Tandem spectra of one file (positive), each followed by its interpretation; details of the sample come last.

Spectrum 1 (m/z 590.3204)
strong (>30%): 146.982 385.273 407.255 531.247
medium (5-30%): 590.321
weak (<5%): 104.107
A weak lead: LPC 22:6, C30H50NO7P, [M+Na]+. Eluted at 6.3 min.
Assigned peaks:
  146.982 C2H5NaO4P+
  385.273 C25H37O3+
  531.247 C27H41NaO7P+ (loss of C3H9N)
  590.321 C30H50NNaO7P+ (precursor)

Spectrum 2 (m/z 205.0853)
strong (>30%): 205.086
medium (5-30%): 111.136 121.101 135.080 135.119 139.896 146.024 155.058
Ion formula probably C12H13O3+. Eluted at 6.8 min.

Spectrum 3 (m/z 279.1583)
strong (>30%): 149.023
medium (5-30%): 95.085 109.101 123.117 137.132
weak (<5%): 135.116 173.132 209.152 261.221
Tentatively Dibutyl phthalate, CCCCOC(=O)c1ccccc1C(=O)OCCCC or a related isomer (C16H22O4, [M+H]+). Eluted at 6.0 min.
Candidates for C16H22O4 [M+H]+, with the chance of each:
  Dibutyl phthalate, CCCCOC(=O)c1ccccc1C(=O)OCCCC (51%)
  Diisobutyl phthalate, CC(C)COC(=O)c1ccccc1C(=O)OCC(C)C (7%)
  MEHP, CCCCC(CC)COC(=O)c1ccccc1C(=O)O (5%)
  something else (37%)
Assigned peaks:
  95.085 C7H11+
  109.101 C8H13+
  123.117 C9H15+
  137.132 C10H17+
  149.023 C8H5O3+

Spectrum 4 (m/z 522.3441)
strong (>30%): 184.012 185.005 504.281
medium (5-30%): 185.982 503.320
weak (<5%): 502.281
Ion formula probably C26H51NO7P+. The selected precursor is its M+2 isotope peak. Eluted at 6.6 min.

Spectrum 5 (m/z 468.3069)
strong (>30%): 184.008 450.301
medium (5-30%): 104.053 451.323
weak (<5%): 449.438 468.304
Ion formula C22H47NO7P+; adduct and structure open. A better scan would help confirm this. Eluted at 6.4 min.

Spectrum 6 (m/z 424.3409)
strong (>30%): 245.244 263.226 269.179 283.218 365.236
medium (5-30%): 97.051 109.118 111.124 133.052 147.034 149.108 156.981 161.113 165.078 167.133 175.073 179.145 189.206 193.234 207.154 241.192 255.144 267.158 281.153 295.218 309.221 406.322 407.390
Ion formula probably C25H46NO4+. A better scan would help confirm this. Eluted at 6.6 min.

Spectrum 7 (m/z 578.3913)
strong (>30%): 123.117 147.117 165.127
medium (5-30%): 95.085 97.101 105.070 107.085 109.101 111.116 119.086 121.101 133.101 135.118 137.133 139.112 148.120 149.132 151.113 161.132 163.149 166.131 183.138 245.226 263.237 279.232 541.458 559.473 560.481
Fragments with one fitting formula: 165.127 C11H17O+, 161.132 C12H17+, 149.132 C11H17+, 147.117 C11H15+, 139.112 C9H15O+, 137.133 C10H17+, 133.101 C10H13+, 123.117 C9H15+, 121.101 C9H13+, 119.086 C9H11+, 111.116 C8H15+, 109.101 C8H13+, 107.085 C8H11+, 105.070 C8H9+, 97.101 C7H13+, 95.085 C7H11+. Eluted at 7.0 min.

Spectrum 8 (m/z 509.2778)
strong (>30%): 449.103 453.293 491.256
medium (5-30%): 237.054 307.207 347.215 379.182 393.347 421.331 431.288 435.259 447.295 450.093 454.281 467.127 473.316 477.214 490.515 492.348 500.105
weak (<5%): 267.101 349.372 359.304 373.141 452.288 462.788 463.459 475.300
Ion formula C29H43NaO4P+; adduct and structure open. Another ion of the same compound would help confirm this. Eluted at 6.1 min.

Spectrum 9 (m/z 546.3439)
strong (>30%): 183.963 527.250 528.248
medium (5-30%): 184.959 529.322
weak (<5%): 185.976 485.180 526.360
Ion formula probably C28H51NO7P+. The selected precursor is its M+2 isotope peak. Eluted at 6.7 min.

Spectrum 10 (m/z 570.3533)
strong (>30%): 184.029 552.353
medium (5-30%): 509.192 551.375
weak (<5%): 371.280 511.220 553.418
Ion formula C30H53NO7P+; adduct and structure open. A better scan would help confirm this. Some main peaks are unassigned, so the spectrum may be mixed. Eluted at 6.8 min.

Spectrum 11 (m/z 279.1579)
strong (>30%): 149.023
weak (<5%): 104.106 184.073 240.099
Tentatively Dibutyl phthalate, CCCCOC(=O)c1ccccc1C(=O)OCCCC or a related isomer (C16H22O4, [M+H]+). Eluted at 6.9 min.
Candidates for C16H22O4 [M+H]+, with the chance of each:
  Dibutyl phthalate, CCCCOC(=O)c1ccccc1C(=O)OCCCC (52%)
  Diisobutyl phthalate, CC(C)COC(=O)c1ccccc1C(=O)OCC(C)C (7%)
  MEHP, CCCCC(CC)COC(=O)c1ccccc1C(=O)O (5%)
  something else (36%)
Assigned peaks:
  149.023 C8H5O3+

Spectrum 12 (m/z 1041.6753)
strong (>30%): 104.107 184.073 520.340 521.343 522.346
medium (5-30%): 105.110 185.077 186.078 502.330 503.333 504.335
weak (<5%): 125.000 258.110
Ion formula probably C52H101N2O14P2+. The selected precursor is its M+2 isotope peak. Eluted at 6.8 min.

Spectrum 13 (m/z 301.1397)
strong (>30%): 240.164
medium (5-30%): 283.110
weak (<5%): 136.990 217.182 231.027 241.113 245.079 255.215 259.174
Ion formula C16H22NaO4+; adduct and structure open. Another ion of the same compound would help confirm this. Eluted at 6.1 min.

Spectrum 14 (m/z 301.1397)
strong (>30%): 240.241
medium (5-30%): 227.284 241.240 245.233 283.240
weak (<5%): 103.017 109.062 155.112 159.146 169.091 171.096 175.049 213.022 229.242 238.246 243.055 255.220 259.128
Ion formula C16H22NaO4+; adduct and structure open. Another ion of the same compound would help confirm this. Eluted at 7.0 min.

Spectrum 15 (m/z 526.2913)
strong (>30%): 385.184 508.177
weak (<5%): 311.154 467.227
Ion formula probably C27H45NO7P+. A better scan would help confirm this. Some main peaks are unassigned, so the spectrum may be mixed. Eluted at 6.7 min.

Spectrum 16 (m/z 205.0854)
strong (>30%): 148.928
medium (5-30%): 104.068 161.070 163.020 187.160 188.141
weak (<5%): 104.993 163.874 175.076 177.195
Ion formula probably C12H13O3+. A better scan would help confirm this. Some main peaks are unassigned, so the spectrum may be mixed. Eluted at 6.1 min.

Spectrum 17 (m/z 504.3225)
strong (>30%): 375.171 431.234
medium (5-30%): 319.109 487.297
Ion formula probably C29H47NO4P+. Eluted at 5.9 min.
Candidates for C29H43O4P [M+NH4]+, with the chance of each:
  CC(C)(C)c1cc2c(c(C(C)(C)C)c1)OP(=O)(O)Oc1c(cc(C(C)(C)C)cc1C(C)(C)C)C2 (47%)
  something else (53%)
Assigned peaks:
  319.109 C17H20O4P+
  375.171 C21H28O4P+
  431.234 C25H36O4P+ (loss of C4H11N)
  487.297 C29H44O4P+ (loss of NH3)

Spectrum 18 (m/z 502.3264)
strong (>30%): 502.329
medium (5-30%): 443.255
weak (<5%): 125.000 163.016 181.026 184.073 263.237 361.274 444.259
Ion formula probably C26H49NO6P+. Eluted at 6.9 min.
Assigned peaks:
  125.000 C2H6O4P+
  163.016 C5H8O4P+
  181.026 C5H10O5P+
  184.073 C5H15NO4P+
  361.274 C23H37O3+
  443.255 C23H40O6P+ (loss of C3H9N)
  502.329 C26H49NO6P+ (precursor)

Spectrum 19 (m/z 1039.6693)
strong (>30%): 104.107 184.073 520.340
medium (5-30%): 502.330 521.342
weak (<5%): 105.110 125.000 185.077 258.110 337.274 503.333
Ion formula probably C52H101N2O14P2+. Class: Glycerophospholipids. Eluted at 6.8 min.
Assigned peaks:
  104.107 C5H14NO+
  184.073 C5H15NO4P+

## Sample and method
Sample origin: Homo sapiens
MS platform: LTQ Velos ETD
Clinical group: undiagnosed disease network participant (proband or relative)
Material: blood plasma
Method: LC-MS/MS lipidomics positive mode
Data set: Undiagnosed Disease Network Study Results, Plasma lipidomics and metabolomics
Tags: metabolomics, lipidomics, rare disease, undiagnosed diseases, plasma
